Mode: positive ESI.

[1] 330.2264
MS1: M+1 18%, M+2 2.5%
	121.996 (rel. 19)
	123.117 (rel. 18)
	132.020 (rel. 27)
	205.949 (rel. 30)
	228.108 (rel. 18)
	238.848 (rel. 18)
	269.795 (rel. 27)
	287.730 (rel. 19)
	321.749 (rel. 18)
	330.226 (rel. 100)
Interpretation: Ion formula probably C17H32NO5+. This scan alone may not settle the call. Some main peaks are unassigned, so the spectrum may be mixed. Observed at 4.9 min. Energy setting: 15.

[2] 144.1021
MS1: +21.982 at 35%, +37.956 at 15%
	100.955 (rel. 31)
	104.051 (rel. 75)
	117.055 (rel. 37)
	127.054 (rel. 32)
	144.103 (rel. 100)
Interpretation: Ion formula probably C7H14NO2+. Some main peaks are unassigned, so the spectrum may be mixed. Observed at 4.9 min. Energy setting: 15.

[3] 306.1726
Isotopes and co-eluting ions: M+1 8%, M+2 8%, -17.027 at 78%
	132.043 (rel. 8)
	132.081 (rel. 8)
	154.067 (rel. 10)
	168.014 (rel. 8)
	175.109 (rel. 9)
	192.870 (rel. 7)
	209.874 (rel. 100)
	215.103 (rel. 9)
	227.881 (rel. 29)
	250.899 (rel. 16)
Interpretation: Ion formula probably C17H24NO4+. This scan alone may not settle the call. Some main peaks are unassigned, so the spectrum may be mixed. Observed at 4.9 min. Energy setting: 15.

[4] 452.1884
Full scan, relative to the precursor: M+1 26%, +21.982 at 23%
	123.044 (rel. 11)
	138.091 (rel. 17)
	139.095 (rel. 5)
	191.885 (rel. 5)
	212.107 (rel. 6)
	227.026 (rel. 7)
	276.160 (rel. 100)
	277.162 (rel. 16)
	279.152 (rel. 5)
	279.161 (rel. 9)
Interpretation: C22H30NO9+; most likely C22H29NO9 as [M+H]+. No structure assigned. Class: Organooxygen compounds. This scan alone may not settle the call. Observed at 5.0 min. Energy setting: 15.
Peak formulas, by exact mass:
- 123.044 C7H7O2+
- 138.091 C8H12NO+
- 212.107 C14H14NO+
- 276.160 C16H22NO3+
- 279.161 C16H23O4+

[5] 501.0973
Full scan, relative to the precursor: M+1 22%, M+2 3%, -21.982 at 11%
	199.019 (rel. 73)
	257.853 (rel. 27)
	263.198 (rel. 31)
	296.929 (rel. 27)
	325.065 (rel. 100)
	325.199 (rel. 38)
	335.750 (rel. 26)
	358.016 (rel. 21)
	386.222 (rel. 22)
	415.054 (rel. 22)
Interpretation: Ion formula C22H22NaO12+; adduct and structure open. This scan alone may not settle the call. Some main peaks are unassigned, so the spectrum may be mixed. Observed at 5.0 min. Energy setting: 15.

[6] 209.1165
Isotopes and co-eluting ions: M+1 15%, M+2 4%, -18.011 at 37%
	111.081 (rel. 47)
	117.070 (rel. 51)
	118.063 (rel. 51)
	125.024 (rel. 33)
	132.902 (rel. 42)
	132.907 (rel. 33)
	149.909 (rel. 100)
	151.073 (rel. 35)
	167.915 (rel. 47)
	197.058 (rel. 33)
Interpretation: Ion formula C12H17O3+; adduct and structure open. This scan alone may not settle the call. Some main peaks are unassigned, so the spectrum may be mixed. Observed at 5.0 min. Energy setting: 15.

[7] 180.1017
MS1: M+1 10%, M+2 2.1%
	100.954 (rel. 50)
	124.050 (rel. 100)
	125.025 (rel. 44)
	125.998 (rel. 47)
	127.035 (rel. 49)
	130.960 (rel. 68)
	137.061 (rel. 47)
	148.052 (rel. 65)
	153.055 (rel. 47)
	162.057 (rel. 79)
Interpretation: Ion formula probably C10H14NO2+. Some main peaks are unassigned, so the spectrum may be mixed. Observed at 5.1 min. Energy setting: 15.

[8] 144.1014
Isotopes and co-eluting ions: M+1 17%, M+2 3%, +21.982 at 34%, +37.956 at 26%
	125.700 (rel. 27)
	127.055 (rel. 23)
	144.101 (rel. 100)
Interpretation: Ion formula C7H14NO2+; adduct and structure open. This scan alone may not settle the call. Observed at 5.1 min. Energy setting: 15.

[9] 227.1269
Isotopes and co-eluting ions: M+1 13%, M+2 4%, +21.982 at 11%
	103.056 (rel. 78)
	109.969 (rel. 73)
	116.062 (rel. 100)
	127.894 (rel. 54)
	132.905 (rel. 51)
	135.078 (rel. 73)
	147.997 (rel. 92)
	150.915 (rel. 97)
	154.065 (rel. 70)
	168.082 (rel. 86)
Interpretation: Ion formula probably C12H19O4+. May be an in-source fragment. Some main peaks are unassigned, so the spectrum may be mixed. Observed at 5.2 min. Energy setting: 15.

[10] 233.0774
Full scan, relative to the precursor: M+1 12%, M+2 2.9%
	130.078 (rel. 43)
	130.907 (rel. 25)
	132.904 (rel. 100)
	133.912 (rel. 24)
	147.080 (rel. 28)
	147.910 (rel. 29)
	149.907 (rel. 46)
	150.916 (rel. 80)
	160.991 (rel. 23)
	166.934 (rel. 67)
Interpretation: Reads as inorganic or metal-containing ion. This scan alone may not settle the call. Observed at 5.2 min. Energy setting: 15.

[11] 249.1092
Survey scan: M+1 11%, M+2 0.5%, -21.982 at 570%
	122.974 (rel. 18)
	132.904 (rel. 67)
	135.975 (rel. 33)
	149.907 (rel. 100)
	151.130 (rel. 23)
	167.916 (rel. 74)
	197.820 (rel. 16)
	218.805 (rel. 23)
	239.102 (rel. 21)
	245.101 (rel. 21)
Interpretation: Unassigned. Observed at 5.3 min. Energy setting: 15.

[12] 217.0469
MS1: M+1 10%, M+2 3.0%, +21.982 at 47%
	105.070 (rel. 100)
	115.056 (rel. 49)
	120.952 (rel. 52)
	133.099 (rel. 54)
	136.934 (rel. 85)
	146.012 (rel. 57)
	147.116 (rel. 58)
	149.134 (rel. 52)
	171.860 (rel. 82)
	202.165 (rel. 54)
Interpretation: Ion formula probably C10H10NaO4+. This ion alone may not settle the call. Some main peaks are unassigned, so the spectrum may be mixed. Observed at 5.3 min. Energy setting: 15.

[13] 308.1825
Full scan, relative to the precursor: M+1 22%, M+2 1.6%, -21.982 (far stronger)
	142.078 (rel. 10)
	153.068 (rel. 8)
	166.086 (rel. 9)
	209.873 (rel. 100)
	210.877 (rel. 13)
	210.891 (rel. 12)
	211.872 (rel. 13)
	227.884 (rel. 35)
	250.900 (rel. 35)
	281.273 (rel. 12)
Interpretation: Ion formula probably C15H27NNaO4+. This ion alone may not settle the call. Some main peaks are unassigned, so the spectrum may be mixed. Observed at 5.3 min. Energy setting: 15.

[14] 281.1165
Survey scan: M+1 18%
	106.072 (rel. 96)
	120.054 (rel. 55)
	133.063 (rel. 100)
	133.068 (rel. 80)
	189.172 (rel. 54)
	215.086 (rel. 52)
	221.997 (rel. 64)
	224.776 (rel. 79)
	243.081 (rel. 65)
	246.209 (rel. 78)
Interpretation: Ion formula C18H17O3+; adduct and structure open. This scan alone may not settle the call. Some main peaks are unassigned, so the spectrum may be mixed. Observed at 5.3 min. Energy setting: 15.

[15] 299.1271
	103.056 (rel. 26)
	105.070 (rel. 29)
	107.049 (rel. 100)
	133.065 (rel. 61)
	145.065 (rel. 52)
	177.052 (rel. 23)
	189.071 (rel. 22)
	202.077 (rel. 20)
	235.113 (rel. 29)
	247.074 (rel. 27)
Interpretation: Likely Enterolactone, O=C1OCC(Cc2cccc(O)c2)C1Cc1cccc(O)c1 (C18H18O4, [M+H]+). Class: Furanoid lignans. The spectrum may be mixed. Observed at 5.4 min. Energy setting: 15.
Peak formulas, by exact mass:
- 105.070 C8H9+
- 107.049 C7H7O+ (piece *Cc1cccc(O)c1)
- 133.065 C9H9O+
- 145.065 C10H9O+
- 189.071 C15H9+
- 235.113 C17H15O+ (loss of CH2O2 + H2O)
- 247.074 C17H11O2+ (loss of CH8O2)
Possible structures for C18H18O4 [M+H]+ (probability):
- 0.78 Enterolactone, O=C1OCC(Cc2cccc(O)c2)C1Cc1cccc(O)c1
- 0.05 4,5-bis[(3-hydroxyphenyl)methyl]oxolan-3-one, O=C1COC(Cc2cccc(O)c2)C1Cc1cccc(O)c1
- 0.17 something else

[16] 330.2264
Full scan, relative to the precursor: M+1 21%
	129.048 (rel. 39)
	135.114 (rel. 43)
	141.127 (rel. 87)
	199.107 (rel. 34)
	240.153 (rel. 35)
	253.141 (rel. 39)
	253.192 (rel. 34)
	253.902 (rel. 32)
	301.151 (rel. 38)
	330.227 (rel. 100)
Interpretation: Ion formula probably C17H32NO5+. This scan alone may not settle the call. Some main peaks are unassigned, so the spectrum may be mixed. Observed at 5.4 min. Energy setting: 15.

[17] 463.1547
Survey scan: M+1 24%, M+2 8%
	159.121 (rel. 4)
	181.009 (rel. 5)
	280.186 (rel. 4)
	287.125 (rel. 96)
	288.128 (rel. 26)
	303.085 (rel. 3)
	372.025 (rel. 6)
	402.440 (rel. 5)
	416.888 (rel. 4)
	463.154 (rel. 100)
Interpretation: Ion formula probably C21H28NaO10+. This scan alone may not settle the call. Observed at 5.4 min. Energy setting: 15.
Peak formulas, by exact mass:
- 287.125 C15H20NaO4+
- 463.154 precursor

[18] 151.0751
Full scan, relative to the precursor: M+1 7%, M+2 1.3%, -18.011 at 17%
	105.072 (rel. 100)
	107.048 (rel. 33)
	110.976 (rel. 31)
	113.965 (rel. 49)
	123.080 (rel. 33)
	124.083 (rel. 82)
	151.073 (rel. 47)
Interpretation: Ion formula probably C9H11O2+. Observed at 5.4 min. Energy setting: 15.

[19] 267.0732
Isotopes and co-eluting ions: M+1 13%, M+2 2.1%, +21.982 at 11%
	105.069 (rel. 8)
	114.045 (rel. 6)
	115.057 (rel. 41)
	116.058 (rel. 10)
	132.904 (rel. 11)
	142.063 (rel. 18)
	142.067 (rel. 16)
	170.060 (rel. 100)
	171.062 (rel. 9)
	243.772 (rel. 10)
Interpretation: Ion formula probably C13H12N2NaO3+. This scan alone may not settle the call. Observed at 5.5 min. Energy setting: 15.
Peak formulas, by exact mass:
- 105.069 C8H9+
- 142.063 C8H9NNa+
- 170.060 C11H8NO+ (loss of C2H4NNaO2)
Possible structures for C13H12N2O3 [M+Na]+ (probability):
- 0.11 2-[3-(1H-indol-2-yl)prop-2-enoylamino]acetic acid, O=C(O)CNC(=O)C=Cc1cc2ccccc2[nH]1
- 0.04 Indolyl-3-acryloylglycine, O=C(O)CNC(=O)C=Cc1c[nH]c2ccccc12
- 0.85 something else

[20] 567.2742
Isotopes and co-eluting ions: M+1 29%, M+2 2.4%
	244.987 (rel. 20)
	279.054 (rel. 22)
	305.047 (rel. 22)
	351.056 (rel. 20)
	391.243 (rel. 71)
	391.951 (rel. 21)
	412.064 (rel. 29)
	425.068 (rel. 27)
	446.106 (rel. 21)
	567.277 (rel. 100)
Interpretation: Ion formula probably C27H44NaO11+. This scan alone may not settle the call. Some main peaks are unassigned, so the spectrum may be mixed. Observed at 5.5 min. Energy setting: 15.

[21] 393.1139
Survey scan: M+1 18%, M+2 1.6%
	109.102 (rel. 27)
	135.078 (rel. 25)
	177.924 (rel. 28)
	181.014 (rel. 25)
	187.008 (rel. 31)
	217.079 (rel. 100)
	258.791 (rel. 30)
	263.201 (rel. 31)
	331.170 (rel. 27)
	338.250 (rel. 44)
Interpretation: By mass alone: 109.102 C8H13+. Observed at 5.5 min. Energy setting: 15.

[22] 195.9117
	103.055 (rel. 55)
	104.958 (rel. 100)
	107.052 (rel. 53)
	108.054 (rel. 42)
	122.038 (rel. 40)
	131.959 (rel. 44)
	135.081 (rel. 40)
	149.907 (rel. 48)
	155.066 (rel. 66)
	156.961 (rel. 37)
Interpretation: Precursor loses CH2O2 to 149.907. Observed at 5.6 min. Energy setting: 15.

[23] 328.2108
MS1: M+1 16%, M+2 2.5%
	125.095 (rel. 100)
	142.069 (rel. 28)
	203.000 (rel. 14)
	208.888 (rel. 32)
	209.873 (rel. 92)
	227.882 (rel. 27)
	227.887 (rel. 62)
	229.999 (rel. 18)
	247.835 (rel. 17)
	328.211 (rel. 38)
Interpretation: Ion formula probably C17H30NO5+. This ion alone may not settle the call. Some main peaks are unassigned, so the spectrum may be mixed. Observed at 5.6 min. Energy setting: 15.

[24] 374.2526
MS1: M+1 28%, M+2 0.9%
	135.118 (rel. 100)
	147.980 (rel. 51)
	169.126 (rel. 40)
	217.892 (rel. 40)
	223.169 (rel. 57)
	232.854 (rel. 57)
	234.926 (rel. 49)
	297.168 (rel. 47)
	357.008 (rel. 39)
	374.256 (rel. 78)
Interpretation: Ion formula probably C19H36NO6+. This scan alone may not settle the call. Some main peaks are unassigned, so the spectrum may be mixed. Observed at 5.6 min. Energy setting: 15.

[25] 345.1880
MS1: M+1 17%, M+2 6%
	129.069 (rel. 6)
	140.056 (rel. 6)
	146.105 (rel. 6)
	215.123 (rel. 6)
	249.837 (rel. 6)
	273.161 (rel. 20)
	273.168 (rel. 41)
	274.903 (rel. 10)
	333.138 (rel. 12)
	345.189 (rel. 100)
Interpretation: Ion formula C15H30NaO7+; adduct and structure open. This scan alone may not settle the call. Observed at 5.6 min. Energy setting: 15.

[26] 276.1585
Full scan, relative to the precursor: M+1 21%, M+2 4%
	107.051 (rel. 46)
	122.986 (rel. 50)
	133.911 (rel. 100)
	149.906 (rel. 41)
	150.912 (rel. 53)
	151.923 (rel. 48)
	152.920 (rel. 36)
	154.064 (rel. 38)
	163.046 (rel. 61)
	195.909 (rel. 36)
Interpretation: Ion formula C16H22NO3+; adduct and structure open. This scan alone may not settle the call. Some main peaks are unassigned, so the spectrum may be mixed. Observed at 5.8 min. Energy setting: 15.

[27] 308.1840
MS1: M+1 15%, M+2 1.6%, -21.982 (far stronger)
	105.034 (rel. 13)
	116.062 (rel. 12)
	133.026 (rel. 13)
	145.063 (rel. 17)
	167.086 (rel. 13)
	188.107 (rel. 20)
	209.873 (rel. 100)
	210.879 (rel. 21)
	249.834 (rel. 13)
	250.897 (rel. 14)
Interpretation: Ion formula probably C15H27NNaO4+. This ion alone may not settle the call. Some main peaks are unassigned, so the spectrum may be mixed. Observed at 5.8 min. Energy setting: 15.

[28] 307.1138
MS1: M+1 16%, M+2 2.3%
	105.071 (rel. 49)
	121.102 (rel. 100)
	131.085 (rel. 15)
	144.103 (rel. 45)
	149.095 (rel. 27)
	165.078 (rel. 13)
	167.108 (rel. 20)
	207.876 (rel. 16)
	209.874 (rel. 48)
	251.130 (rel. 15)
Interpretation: By mass alone: 167.108 C10H15O2+, 144.103 C7H14NO2+, 121.102 C9H13+, 105.071 C8H9+. Observed at 5.8 min. Energy setting: 15.

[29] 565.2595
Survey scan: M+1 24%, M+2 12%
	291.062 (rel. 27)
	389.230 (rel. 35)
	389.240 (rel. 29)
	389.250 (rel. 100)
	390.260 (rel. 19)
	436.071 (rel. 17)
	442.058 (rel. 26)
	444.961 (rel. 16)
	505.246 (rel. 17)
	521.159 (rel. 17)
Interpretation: Ion formula C27H42NaO11+; adduct and structure open. This scan alone may not settle the call. Observed at 5.8 min. Energy setting: 15.

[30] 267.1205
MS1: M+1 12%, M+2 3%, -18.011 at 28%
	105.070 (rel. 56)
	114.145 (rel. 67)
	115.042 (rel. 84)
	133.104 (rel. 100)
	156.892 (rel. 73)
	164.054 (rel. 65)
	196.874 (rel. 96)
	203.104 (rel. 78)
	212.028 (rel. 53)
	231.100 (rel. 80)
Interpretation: Ion formula probably C14H19O5+. This scan alone may not settle the call. Some main peaks are unassigned, so the spectrum may be mixed. Observed at 5.8 min. Energy setting: 15.

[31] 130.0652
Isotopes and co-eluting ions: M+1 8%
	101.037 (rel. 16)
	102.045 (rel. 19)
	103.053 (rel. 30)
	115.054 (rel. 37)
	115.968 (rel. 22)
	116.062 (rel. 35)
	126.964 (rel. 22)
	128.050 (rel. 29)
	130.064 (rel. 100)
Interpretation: Ion formula C9H8N+; adduct and structure open. Observed at 5.9 min. Energy setting: 15.

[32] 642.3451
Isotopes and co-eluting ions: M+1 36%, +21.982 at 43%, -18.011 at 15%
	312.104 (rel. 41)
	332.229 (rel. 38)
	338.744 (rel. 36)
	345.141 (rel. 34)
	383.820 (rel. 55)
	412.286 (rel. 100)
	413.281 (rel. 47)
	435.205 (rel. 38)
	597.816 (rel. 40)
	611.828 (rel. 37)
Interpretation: Ion formula C32H52NO12+; adduct and structure open. This scan alone may not settle the call. Observed at 5.9 min. Energy setting: 15.

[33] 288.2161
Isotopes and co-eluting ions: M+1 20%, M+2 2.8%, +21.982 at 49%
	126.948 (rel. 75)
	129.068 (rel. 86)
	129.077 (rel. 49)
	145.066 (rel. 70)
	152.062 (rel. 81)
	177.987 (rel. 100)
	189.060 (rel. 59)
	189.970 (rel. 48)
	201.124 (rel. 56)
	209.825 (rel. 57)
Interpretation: Ion formula probably C15H30NO4+. This scan alone may not settle the call. Some main peaks are unassigned, so the spectrum may be mixed. Observed at 5.9 min. Energy setting: 15.

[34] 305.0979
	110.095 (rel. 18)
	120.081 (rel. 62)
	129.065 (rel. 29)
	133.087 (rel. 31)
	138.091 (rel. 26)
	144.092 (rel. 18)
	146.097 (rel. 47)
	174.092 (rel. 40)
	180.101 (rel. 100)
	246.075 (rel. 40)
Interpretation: Precursor loses C6H8O6 to 129.065. By mass alone: 146.097 C10H12N+, 120.081 C8H10N+. Often a marker: 120.081 (phenylalanine immonium); isomers are possible. Observed at 6.0 min. Energy setting: 15.

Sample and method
Mass spectrometer: Waters SYNAPT G2-S
